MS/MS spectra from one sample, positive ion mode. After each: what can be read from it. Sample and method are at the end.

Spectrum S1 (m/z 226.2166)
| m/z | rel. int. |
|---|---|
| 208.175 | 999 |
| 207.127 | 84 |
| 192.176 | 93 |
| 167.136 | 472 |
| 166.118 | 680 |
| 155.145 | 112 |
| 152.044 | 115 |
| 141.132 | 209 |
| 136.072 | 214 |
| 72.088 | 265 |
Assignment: Tentative composition C14H28NO+. A better scan would help confirm this. Some main peaks are unassigned, so the spectrum may be mixed. Elutes at 34.3 min.

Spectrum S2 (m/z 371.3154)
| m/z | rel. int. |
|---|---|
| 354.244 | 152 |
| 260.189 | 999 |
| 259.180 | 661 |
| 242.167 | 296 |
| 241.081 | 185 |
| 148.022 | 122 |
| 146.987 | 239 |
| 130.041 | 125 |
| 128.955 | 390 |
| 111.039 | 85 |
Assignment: The ion is C22H43O4+. A better scan would help confirm this. Some main peaks are unassigned, so the spectrum may be mixed. Elutes at 34.3 min.

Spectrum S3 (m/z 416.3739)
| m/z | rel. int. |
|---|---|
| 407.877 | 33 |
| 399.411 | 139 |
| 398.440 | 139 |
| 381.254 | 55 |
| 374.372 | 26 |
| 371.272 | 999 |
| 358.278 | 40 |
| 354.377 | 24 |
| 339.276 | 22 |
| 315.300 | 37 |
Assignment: Tentative composition C24H50NO4+. A better scan would help confirm this. Some main peaks are unassigned, so the spectrum may be mixed. Elutes at 34.4 min.

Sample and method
Organism or sample type: Homo sapiens
Acquired on: LTQ Orbitrap Velos
Run details: time: 0 h; material: primary lung fibroblasts; treatment: mock infection (no virus); method: lipidomics LC-MS/MS, positive mode, HSS T3, LTQ Orbitrap Velos
Project: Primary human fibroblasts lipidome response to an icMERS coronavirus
Keywords: omics, lipidomics, MERS-CoV, CoronaMassKB
Repository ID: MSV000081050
